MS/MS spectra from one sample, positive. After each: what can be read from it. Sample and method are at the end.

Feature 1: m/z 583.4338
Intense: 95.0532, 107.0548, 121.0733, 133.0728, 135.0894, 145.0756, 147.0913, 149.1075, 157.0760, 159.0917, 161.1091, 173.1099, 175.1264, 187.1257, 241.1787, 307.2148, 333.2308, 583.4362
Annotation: Low-mass fragments fit 157.0760 C10H9N2+, 149.1075 C9H13N2+, 145.0756 C9H9N2+. Formula: undetermined. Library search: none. RT = 512 s

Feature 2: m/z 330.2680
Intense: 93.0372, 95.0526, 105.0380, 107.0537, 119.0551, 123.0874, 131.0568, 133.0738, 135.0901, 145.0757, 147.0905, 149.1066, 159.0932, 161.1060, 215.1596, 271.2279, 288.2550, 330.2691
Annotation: Formula: undetermined. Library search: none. RT = 531 s

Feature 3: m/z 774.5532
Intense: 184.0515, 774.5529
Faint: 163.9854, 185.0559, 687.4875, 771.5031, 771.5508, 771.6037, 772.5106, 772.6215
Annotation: Probably HexCer 37:4;O3, C43H77NO9, as [M+Na]+. A better scan would help confirm this. (p = 0.73). RT = 563 s

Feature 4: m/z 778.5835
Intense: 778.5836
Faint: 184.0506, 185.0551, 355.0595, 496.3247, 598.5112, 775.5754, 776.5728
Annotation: Tentative composition C43H81NNaO9+. Another ion of the same compound would help confirm this. RT = 593 s

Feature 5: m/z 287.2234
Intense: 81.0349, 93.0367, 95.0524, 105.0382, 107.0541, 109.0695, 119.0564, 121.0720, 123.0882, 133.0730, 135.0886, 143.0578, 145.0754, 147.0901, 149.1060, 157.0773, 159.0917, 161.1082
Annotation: Low-mass fragments fit 145.0754 C9H9N2+. Formula: undetermined. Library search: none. RT = 529 s

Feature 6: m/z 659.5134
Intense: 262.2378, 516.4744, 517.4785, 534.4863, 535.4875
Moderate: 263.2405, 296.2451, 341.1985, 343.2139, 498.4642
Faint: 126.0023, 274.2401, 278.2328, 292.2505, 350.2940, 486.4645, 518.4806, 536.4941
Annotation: Ranked ion formulas (unconfirmed): C36H72N2O6P+ 0.65. The first would be C36H71N2O6P as [M+H]+. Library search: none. RT = 520 s

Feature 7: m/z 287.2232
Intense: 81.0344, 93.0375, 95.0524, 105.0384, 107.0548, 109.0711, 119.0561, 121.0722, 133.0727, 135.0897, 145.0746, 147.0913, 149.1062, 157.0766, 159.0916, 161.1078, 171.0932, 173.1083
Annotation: Formula: undetermined. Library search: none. RT = 564 s

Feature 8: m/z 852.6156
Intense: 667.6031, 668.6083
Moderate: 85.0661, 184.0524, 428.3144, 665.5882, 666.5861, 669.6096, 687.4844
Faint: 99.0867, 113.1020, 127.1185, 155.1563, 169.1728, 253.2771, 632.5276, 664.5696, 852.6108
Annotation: Tentative composition C48H87NO9P+. (p = 0.52). RT = 573 s

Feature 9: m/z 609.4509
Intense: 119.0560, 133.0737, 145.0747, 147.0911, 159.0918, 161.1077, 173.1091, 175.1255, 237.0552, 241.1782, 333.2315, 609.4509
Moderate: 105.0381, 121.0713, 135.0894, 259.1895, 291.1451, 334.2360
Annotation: Formula: undetermined. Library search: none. RT = 522 s

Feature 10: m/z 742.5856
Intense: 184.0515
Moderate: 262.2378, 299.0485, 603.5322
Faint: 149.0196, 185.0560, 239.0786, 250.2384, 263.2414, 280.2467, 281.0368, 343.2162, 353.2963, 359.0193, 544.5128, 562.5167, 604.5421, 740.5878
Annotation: Probably HexCer 36:2;O3, C42H79NO9, as [M+H]+. A better scan would help confirm this. (p = 0.87). RT = 582 s

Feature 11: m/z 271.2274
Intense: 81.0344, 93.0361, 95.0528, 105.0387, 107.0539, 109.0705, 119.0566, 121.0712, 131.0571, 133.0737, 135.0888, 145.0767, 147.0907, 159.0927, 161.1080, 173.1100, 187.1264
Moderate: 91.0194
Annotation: Formula: undetermined. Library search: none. RT = 532 s

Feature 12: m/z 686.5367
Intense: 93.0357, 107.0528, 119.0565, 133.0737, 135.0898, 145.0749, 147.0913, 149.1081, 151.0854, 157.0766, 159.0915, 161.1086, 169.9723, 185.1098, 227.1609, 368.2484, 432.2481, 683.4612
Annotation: Formula: undetermined. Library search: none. RT = 550 s

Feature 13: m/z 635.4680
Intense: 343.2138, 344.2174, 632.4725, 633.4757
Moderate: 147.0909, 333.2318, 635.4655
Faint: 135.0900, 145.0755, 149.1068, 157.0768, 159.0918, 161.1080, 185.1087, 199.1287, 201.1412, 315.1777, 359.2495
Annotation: Low-mass fragments fit 149.1068 C9H13N2+, 145.0755 C9H9N2+. Formula: undetermined. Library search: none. RT = 493 s

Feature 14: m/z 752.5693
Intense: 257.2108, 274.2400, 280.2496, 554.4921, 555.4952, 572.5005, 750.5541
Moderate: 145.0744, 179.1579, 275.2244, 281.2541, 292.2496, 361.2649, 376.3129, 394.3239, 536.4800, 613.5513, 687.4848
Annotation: Tentative composition C43H78NO9+. Another ion of the same compound would help confirm this. RT = 561 s

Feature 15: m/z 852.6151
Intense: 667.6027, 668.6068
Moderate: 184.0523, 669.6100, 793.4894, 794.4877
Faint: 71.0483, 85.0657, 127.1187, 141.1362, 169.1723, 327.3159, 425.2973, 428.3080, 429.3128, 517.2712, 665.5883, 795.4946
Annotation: Tentative composition C48H87NO9P+. (p = 0.52). RT = 521 s

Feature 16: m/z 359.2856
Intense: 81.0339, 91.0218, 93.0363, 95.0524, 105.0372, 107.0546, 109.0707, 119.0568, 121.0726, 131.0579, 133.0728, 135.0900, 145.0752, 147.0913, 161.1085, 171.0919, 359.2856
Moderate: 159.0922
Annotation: Low-mass fragments fit 81.0339 C5H5O+. Formula: undetermined. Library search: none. RT = 485 s

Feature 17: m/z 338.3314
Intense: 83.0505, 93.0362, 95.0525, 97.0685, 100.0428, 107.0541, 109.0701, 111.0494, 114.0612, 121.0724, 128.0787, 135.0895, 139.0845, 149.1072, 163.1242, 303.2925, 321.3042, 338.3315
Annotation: Precursor loses NH3 to 321.3042, H2O + NH3 to 303.2925. Formula: undetermined. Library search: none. RT = 523 s

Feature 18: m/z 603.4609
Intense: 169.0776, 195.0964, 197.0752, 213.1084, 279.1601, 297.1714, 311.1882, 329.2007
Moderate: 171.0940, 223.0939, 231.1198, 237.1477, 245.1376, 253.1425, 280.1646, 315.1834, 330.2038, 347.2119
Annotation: Formula: undetermined. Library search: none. RT = 554 s

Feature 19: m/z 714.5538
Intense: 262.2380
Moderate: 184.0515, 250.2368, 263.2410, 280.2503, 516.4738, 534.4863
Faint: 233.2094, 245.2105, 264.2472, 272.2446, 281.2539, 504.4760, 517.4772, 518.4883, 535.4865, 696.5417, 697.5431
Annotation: A weak lead: HexCer 34:2;O3, C40H75NO9, [M+H]+. (p = 0.51). RT = 543 s

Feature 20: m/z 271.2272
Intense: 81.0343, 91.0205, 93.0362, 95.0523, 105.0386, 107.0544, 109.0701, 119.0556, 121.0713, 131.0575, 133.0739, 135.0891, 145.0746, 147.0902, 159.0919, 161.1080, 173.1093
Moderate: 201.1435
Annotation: Formula: undetermined. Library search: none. RT = 494 s

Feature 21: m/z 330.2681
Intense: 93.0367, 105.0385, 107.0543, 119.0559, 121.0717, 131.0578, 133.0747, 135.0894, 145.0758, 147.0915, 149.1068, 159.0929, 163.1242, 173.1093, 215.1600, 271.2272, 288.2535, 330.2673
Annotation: Formula: undetermined. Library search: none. RT = 494 s

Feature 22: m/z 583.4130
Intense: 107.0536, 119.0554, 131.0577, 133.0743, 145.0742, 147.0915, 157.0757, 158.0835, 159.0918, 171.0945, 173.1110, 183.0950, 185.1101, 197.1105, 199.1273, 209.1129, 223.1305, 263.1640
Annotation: Low-mass fragments fit 157.0757 C10H9N2+. Formula: undetermined. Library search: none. RT = 495 s

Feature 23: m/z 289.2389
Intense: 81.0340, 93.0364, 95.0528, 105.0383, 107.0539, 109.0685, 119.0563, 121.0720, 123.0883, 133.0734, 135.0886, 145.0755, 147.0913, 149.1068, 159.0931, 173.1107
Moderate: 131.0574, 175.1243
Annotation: Low-mass fragments fit 149.1068 C9H13N2+, 145.0755 C9H9N2+, 81.0340 C5H5O+. Formula: undetermined. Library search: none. RT = 515 s

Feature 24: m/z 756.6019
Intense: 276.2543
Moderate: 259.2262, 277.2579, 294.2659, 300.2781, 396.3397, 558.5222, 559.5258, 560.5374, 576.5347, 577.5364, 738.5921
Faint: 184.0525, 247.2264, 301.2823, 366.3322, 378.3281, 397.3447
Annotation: Tentative composition C43H82NO9+. A better scan would help confirm this. (p = 0.73). RT = 593 s

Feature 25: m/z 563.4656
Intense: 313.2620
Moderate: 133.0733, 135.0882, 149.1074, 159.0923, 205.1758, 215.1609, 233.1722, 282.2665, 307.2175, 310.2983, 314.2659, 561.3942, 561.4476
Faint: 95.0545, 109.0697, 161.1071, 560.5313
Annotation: Low-mass fragments fit 149.1074 C9H13N2+. Formula: undetermined. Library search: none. RT = 575 s

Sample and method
Organism or sample type: Sarcophyton trocheliophorum
MS platform: maXis
This injection: setting: West Channel; material: soft coral crude extract; latitude and longitude as deposited: 7.54 N, 134.47 E; method: C18 reverse phase, ESI positive, maXis; extract: dichloromethane-methanol (1:1)
Title: Sarcophyton coral samples from Palau
